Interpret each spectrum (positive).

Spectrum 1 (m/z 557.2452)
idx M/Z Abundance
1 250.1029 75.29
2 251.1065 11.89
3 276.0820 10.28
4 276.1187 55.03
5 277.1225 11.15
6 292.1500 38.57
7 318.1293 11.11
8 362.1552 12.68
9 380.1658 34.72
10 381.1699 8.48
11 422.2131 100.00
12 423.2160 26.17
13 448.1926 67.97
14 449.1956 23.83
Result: Tentatively O-Hydroxyatorvastatin lactone, CC(C)c1c(C(=O)Nc2ccccc2O)c(-c2ccccc2)c(-c2ccc(F)cc2)n1CCC1CC(O)CC(=O)O1 or a related isomer (C33H33FN2O5, [M+H]+). Class: Pyrroles. Confidence 0.50. RT 4.4 min.
Ranked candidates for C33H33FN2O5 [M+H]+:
- O-Hydroxyatorvastatin lactone, CC(C)c1c(C(=O)Nc2ccccc2O)c(-c2ccccc2)c(-c2ccc(F)cc2)n1CCC1CC(O)CC(=O)O1, p=0.14
- P-Hydroxyatorvastatin lactone, CC(C)c1c(C(=O)Nc2ccc(O)cc2)c(-c2ccccc2)c(-c2ccc(F)cc2)n1CCC1CC(O)CC(=O)O1, p=0.09
- other, p=0.77
Annotated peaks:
- 250.1029 C17H13FN+
- 276.1187 C19H15FN+
- 292.1500 C20H19FN+

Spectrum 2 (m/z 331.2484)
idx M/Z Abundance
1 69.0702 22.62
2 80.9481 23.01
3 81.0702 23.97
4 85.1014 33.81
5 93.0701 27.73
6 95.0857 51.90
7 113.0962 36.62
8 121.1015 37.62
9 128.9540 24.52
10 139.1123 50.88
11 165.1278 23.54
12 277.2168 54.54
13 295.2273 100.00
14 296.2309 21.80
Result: Losses from the precursor: 2 H2O to 295.2273, 3 H2O to 277.2168. Small ions: 139.1123 C9H15O+, 121.1015 C9H13+, 113.0962 C7H13O+, 95.0857 C7H11+, 93.0701 C7H9+, 85.1014 C6H13+, 81.0702 C6H9+, 69.0702 C5H9+. Formula: undetermined. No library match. RT 4.4 min.

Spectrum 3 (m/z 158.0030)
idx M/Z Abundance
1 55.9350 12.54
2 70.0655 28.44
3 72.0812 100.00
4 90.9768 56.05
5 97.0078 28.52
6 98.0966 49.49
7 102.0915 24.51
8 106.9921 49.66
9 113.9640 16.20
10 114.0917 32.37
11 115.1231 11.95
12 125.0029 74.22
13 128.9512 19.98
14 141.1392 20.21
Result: Formula: undetermined. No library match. RT 4.6 min.

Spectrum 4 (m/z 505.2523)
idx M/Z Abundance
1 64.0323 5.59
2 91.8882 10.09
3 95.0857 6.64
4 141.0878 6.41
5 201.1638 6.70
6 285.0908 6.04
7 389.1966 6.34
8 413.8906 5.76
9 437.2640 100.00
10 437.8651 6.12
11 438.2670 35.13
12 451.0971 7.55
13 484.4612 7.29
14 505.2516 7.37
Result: Small ions: 95.0857 C7H11+. Tentative formulas, best first: C30H37N2O3S+ (score 0.12, explains 50%). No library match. RT 4.6 min.

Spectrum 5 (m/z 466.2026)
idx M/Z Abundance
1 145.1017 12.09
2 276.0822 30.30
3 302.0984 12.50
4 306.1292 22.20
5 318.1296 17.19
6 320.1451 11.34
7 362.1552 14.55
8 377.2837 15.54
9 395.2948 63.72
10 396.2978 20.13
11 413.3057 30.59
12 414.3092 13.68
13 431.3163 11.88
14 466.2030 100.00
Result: Best ion formula, uncertain: C27H29FNO5+. This scan alone may not settle the call. RT 4.7 min.

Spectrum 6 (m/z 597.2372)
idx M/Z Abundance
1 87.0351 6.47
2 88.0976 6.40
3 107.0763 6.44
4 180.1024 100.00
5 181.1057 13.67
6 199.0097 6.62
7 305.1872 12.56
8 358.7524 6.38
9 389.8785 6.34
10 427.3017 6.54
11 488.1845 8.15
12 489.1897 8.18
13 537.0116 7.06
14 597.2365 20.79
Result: Likely para-Hydroxyatorvastatin, CC(C)c1c(C(=O)Nc2ccc(O)cc2)c(-c2ccccc2)c(-c2ccc(F)cc2)n1CCC(O)CC(O)CC(=O)O (C33H35FN2O6, [M+Na]+). This ion alone may not settle the call. Confidence 0.78. RT 4.7 min.
Annotated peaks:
- 87.0351 C3H4FN2+
- 180.1024 C10H14NO2+
- 597.2365 precursor

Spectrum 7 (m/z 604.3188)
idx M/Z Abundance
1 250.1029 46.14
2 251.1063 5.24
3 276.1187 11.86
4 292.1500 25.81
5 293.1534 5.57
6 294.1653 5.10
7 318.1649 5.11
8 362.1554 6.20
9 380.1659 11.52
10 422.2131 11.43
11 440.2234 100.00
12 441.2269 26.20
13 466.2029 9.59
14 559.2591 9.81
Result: C35H43FN3O5+; most likely C35H39FN2O5 as [M+NH4]+. No structure assigned. Confidence 0.90. RT 4.8 min.
Ranked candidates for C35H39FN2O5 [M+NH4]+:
- CCOC(=O)CC(O)CC(O)CCn1c(-c2ccc(F)cc2)c(-c2ccccc2)c(C(=O)Nc2ccccc2)c1C(C)C, p=0.13
- other, p=0.87
Annotated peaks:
- 250.1029 C17H13FN+
- 276.1187 C19H15FN+
- 292.1500 C20H19FN+
- 294.1653 C20H21FN+
- 318.1649 C22H21FN+
- 362.1554 C23H21FNO2+
- 466.2029 C27H29FNO5+

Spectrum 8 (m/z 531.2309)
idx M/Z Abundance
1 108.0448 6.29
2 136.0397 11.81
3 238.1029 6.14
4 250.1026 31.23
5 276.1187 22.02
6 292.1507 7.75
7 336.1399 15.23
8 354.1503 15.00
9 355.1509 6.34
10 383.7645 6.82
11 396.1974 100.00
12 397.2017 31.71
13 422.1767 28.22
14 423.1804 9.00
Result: Best ion formula, uncertain: C31H32FN2O5+. Confidence 0.58. RT 4.9 min.
Annotated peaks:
- 136.0397 C7H6NO2+
- 238.1029 C16H13FN+
- 250.1026 C17H13FN+
- 276.1187 C19H15FN+
- 292.1507 C20H19FN+

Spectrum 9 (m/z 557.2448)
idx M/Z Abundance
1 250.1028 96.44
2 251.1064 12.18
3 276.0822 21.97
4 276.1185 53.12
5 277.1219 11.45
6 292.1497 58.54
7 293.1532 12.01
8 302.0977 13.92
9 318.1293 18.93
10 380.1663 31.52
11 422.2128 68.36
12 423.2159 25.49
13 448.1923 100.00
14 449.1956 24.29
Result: Tentatively O-Hydroxyatorvastatin lactone, CC(C)c1c(C(=O)Nc2ccccc2O)c(-c2ccccc2)c(-c2ccc(F)cc2)n1CCC1CC(O)CC(=O)O1 or a related isomer (C33H33FN2O5, [M+H]+). Confidence 0.51. RT 5.0 min.
Ranked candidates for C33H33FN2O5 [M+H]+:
- O-Hydroxyatorvastatin lactone, CC(C)c1c(C(=O)Nc2ccccc2O)c(-c2ccccc2)c(-c2ccc(F)cc2)n1CCC1CC(O)CC(=O)O1, p=0.15
- P-Hydroxyatorvastatin lactone, CC(C)c1c(C(=O)Nc2ccc(O)cc2)c(-c2ccccc2)c(-c2ccc(F)cc2)n1CCC1CC(O)CC(=O)O1, p=0.09
- other, p=0.76
Annotated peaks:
- 250.1028 C17H13FN+
- 276.1185 C19H15FN+
- 292.1497 C20H19FN+

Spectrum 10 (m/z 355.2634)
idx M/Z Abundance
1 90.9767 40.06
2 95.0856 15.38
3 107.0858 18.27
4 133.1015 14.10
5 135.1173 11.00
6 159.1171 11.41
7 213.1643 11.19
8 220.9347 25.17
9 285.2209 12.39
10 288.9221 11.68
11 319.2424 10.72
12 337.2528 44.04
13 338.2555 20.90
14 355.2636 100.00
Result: Ion formula C24H35O2+; adduct and structure open. This scan alone may not settle the call. Confidence 0.97. RT 5.0 min.
Annotated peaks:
- 95.0856 C7H11+
- 107.0858 C8H11+
- 133.1015 C10H13+
- 135.1173 C10H15+
- 159.1171 C12H15+
- 213.1643 C16H21+
- 285.2209 C20H29O+
- 319.2424 C24H31+
- 337.2528 C24H33O+
- 355.2636 precursor

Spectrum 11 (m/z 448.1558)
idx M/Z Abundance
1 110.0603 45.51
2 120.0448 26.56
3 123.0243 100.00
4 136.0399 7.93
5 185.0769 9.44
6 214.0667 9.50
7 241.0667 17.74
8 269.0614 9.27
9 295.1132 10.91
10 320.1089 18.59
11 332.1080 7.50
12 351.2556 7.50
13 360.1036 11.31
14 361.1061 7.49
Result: Best ion formula, uncertain: C26H23FNO5+. Confidence 0.72. RT 5.0 min.
Annotated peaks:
- 110.0603 C6H8NO+
- 120.0448 C7H6NO+
- 123.0243 C7H4FO+
- 185.0769 C13H10F+
- 214.0667 C13H9FNO+
- 241.0667 C15H10FO2+
- 269.0614 C16H10FO3+
- 320.1089 C20H15FNO2+

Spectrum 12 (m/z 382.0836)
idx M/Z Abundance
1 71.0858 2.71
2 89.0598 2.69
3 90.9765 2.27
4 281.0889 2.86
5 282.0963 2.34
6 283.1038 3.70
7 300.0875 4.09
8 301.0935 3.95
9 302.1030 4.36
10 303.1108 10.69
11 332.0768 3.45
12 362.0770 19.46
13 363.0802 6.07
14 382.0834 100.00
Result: Likely celecoxib, Cc1ccc(-c2cc(C(F)(F)F)nn2-c2ccc(S(N)(=O)=O)cc2)cc1 (C17H14F3N3O2S, [M+H]+). Confidence 0.80. RT 5.1 min.
Ranked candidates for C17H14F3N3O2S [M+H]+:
- celecoxib, Cc1ccc(-c2cc(C(F)(F)F)nn2-c2ccc(S(N)(=O)=O)cc2)cc1, p=0.80
- Cc1cccc(-c2cc(C(F)(F)F)nn2-c2ccc(S(N)(=O)=O)cc2)c1, p=0.04
- other, p=0.16
Annotated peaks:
- 71.0858 C5H11+
- 281.0889 C17H11F2N2+
- 282.0963 C17H12F2N2+•
- 283.1038 C17H13F2N2+
- 300.0875 C17H11F3N2+•
- 302.1030 C17H13F3N2+•
- 303.1108 C17H14F3N2+ from *c1ccc(-n2nc(C(F)(F)F)cc2-c2ccc(C)cc2)cc1
- 332.0768 C17H11F3N2O2+•
- 362.0770 C17H14F2N3O2S+
- 382.0834 precursor

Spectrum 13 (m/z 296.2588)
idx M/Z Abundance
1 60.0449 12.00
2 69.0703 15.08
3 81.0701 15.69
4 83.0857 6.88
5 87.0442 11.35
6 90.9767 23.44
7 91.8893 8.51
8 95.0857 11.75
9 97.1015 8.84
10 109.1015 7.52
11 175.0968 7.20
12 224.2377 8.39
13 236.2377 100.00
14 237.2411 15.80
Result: Probably Cer 18:1;O2, C18H35NO3, as [M+H-H2O]+. Confidence 0.74. RT 5.2 min.
Annotated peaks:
- 60.0449 C2H6NO+
- 69.0703 C5H9+
- 81.0701 C6H9+
- 83.0857 C6H11+
- 87.0442 C4H7O2+
- 95.0857 C7H11+
- 97.1015 C7H13+
- 109.1015 C8H13+
- 224.2377 C15H30N+
- 236.2377 C16H30N+

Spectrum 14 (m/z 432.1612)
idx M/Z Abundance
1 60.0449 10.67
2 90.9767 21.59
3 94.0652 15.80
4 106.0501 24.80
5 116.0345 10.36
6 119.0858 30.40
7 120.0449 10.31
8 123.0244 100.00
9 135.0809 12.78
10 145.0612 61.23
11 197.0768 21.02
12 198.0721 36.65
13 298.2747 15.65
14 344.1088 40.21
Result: Best ion formula, uncertain: C26H23FNO4+. Confidence 0.67. RT 5.3 min.
Ranked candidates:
- CC(C)C(=O)C1(C(=O)Nc2ccccc2)OC1(C(=O)c1ccc(F)cc1)c1ccccc1 as [M+H]+, p=0.27
- CC(C)C1(O)OC(O)(c2ccc(F)cc2)C2(c3ccccc3)OC12C(=O)Nc1ccccc1 as [M+H-H2O]+, p=0.04
- other, p=0.69
Annotated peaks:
- 60.0449 C2H6NO+
- 94.0652 C6H8N+
- 106.0501 C3H8NO3+
- 116.0345 C4H6NO3+
- 119.0858 C9H11+
- 123.0244 C7H4FO+
- 197.0768 C14H10F+
- 198.0721 C13H9FN+

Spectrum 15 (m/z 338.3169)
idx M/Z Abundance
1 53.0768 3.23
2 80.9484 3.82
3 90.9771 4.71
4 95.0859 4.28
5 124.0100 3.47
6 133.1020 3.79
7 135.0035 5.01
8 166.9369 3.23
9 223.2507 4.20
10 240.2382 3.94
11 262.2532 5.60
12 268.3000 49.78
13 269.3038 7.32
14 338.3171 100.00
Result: Small ions: 95.0859 C7H11+. Tentative formulas, best first: C20H40N3O+ (score 0.43, explains 39%). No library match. RT 5.5 min.

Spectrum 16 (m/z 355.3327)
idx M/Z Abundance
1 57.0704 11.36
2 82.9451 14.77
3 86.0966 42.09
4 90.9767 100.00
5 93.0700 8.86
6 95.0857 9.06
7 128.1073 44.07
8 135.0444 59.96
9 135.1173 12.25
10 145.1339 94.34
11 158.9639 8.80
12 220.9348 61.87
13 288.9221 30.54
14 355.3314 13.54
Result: C21H43N2O2+; most likely C21H42N2O2 as [M+H]+. No structure assigned. RT 5.7 min.

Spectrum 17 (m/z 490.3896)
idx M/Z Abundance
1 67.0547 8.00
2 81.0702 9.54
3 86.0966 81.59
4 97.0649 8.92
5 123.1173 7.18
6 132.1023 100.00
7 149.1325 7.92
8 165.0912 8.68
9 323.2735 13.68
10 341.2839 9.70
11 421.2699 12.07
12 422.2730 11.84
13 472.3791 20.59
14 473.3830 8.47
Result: Tentatively leucinolithocholic acid, CC(C)CC(NC(=O)CCC(C)C1CCC2C3CCC4CC(O)CCC4(C)C3CCC12C)C(=O)O or a related isomer (C30H51NO4, [M+H]+). Confidence 0.51. RT 5.8 min.
Annotated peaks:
- 67.0547 C5H7+
- 81.0702 C6H9+
- 86.0966 C5H12N+
- 97.0649 C6H9O+
- 123.1173 C9H15+
- 132.1023 C6H14NO2+
- 149.1325 C11H17+
- 165.0912 C10H13O2+
- 341.2839 C24H37O+
- 472.3791 C30H50NO3+

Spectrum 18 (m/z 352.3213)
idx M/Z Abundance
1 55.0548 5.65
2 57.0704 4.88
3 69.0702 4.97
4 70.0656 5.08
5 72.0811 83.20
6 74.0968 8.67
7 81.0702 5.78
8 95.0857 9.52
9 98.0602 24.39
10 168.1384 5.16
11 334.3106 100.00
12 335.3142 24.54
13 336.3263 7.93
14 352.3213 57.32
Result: Tentatively the lipid FA 18:1;O amide of pyrrolidine (C22H41NO2, [M+H]+). Confidence 0.58. RT 5.8 min.
Annotated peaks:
- 55.0548 C4H7+
- 57.0704 C4H9+
- 69.0702 C5H9+
- 70.0656 C4H8N+
- 72.0811 C4H10N+
- 74.0968 C4H12N+
- 81.0702 C6H9+
- 95.0857 C7H11+
- 98.0602 C5H8NO+
- 168.1384 C10H18NO+
- 334.3106 C22H40NO+
- 352.3213 precursor

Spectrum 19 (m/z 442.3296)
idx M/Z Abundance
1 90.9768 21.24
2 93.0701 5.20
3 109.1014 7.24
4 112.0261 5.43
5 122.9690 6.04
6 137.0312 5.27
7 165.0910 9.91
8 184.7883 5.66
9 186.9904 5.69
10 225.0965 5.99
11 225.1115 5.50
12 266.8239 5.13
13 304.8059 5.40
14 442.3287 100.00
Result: Ion formula C26H45NNaO3+; adduct and structure open. This ion alone may not settle the call. RT 5.8 min.

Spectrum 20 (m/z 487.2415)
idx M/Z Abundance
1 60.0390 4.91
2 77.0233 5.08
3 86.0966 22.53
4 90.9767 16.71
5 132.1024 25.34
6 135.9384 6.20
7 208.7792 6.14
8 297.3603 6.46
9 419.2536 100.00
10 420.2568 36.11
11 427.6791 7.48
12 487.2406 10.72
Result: Small ions: 132.1024 C6H14NO2+, 86.0966 C5H12N+, 77.0233 C2H5O3+. Possible markers: 86.0966 (leucine or isoleucine immonium). Tentative formulas, best first: C30H35N2O2S+ (score 0.18, explains 58%). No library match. RT 5.9 min.

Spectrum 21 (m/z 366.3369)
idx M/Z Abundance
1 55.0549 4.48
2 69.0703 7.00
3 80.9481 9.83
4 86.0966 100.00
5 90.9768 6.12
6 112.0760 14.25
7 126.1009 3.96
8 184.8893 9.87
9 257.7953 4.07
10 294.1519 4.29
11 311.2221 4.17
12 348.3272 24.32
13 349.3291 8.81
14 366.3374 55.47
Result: Best ion formula, uncertain: C23H44NO2+. This ion alone may not settle the call. Confidence 0.85. RT 6.1 min.
Annotated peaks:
- 55.0549 C4H7+
- 69.0703 C5H9+
- 86.0966 C5H12N+
- 112.0760 C6H10NO+
- 348.3272 C23H42NO+
- 366.3374 precursor

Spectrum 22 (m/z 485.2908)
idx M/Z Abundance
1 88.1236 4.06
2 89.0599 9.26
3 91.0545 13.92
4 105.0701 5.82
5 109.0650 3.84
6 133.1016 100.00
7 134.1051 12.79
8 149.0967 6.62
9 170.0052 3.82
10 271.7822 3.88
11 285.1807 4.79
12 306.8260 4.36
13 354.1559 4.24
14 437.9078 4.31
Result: [M+H]+ of C29H40O6; best candidate, uncertain: CCCc1ccc(C2OC(C(O)CO)C3OC(c4ccc(CCC)cc4)OC(CCC)C3O2)cc1. Confidence 0.61. RT 6.3 min.
Ranked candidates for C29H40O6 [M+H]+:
- CCCc1ccc(C2OC(C(O)CO)C3OC(c4ccc(CCC)cc4)OC(CCC)C3O2)cc1, p=0.61
- other, p=0.39
Annotated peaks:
- 91.0545 C7H7+
- 105.0701 C8H9+
- 133.1016 C10H13+
- 149.0967 C10H13O+

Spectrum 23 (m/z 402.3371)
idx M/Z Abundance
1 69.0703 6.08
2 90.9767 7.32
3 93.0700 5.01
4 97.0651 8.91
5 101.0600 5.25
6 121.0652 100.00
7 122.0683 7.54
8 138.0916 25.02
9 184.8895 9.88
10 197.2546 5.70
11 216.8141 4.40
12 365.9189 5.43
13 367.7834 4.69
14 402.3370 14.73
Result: C26H44NO2+; most likely C26H43NO2 as [M+H]+. No structure assigned. This scan alone may not settle the call. Confidence 0.88. RT 6.8 min.
Annotated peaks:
- 69.0703 C5H9+
- 93.0700 C7H9+
- 97.0651 C6H9O+
- 101.0600 C5H9O2+
- 121.0652 C8H9O+
- 138.0916 C8H12NO+
- 402.3370 precursor

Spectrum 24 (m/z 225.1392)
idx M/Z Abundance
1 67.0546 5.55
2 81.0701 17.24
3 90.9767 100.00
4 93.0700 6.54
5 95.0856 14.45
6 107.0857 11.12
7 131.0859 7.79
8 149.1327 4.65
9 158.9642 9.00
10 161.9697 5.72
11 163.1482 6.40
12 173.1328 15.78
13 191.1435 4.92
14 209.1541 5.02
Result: Small ions: 163.1482 C12H19+, 131.0859 C10H11+, 107.0857 C8H11+, 95.0856 C7H11+, 93.0700 C7H9+, 81.0701 C6H9+, 67.0546 C5H7+. Formula: undetermined. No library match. RT 6.9 min.

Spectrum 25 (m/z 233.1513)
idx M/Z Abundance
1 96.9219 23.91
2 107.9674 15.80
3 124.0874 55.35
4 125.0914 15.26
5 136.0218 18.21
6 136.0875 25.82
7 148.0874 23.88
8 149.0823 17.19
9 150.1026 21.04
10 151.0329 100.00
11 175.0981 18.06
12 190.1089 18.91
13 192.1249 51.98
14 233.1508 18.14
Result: Ion formula C11H17N6+; adduct and structure open. This ion alone may not settle the call. Confidence 0.94. RT 7.4 min.
Annotated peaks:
- 124.0874 C6H10N3+
- 136.0875 C7H10N3+
- 148.0874 C8H10N3+
- 149.0823 C7H9N4+
- 150.1026 C8H12N3+
- 175.0981 C9H11N4+
- 190.1089 C9H12N5+
- 192.1249 C9H14N5+
- 233.1508 precursor

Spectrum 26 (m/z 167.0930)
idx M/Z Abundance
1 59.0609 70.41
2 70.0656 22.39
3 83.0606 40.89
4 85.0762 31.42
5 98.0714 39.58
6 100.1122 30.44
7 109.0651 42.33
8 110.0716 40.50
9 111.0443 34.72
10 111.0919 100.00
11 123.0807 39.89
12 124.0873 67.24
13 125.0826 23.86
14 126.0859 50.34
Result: C7H11N4O+; most likely C7H10N4O as [M+H]+. No structure assigned. This scan alone may not settle the call. Confidence 0.89. RT 7.4 min.
Ranked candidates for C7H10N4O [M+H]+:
- CC(=O)Nc1nc(C)nc(C)n1 (in silico), p=0.06
- CC(=O)Nc1nnc(C)c(C)n1 (in silico), p=0.05
- N-[6-(methylamino)pyrimidin-4-yl]acetamide, CNc1cc(NC(C)=O)ncn1, p=0.04
- other, p=0.85
Annotated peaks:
- 59.0609 C2H7N2+
- 70.0656 C4H8N+
- 83.0606 C4H7N2+
- 85.0762 C4H9N2+
- 98.0714 C4H8N3+
- 110.0716 C5H8N3+
- 111.0919 C6H11N2+
- 124.0873 C6H10N3+
- 125.0826 C5H9N4+

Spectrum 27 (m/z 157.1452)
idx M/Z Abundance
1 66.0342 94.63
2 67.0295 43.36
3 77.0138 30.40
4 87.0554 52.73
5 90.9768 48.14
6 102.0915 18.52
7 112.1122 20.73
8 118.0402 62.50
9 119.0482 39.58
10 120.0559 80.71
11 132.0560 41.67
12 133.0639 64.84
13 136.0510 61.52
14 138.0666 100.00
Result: Small ions: 112.1122 C7H14N+, 102.0915 C5H12NO+. Formula: undetermined. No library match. RT 7.8 min.

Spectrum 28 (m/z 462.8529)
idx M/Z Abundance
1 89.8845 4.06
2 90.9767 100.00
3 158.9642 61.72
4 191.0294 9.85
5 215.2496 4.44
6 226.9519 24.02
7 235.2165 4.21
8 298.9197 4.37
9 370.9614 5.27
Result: Likely salt cluster ion: C4H8O10Cl2Na6K+. Confidence 0.87. RT 8.2 min.

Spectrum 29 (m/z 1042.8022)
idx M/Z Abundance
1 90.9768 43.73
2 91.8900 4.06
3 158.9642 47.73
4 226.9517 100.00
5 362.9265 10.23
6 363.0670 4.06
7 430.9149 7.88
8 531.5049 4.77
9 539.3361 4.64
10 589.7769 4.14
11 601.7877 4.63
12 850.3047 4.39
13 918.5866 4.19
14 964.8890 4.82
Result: Likely salt cluster ion: C15H11O26F6Na14+. Confidence 0.90. RT 8.2 min.

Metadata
Organism or sample type: Homo sapiens
Instrument: Q Exactive
Preparation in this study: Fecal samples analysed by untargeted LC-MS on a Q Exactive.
Clinical group: inflammatory bowel disease
Material: feces
Study: IBD Stool Samples Metabolomics
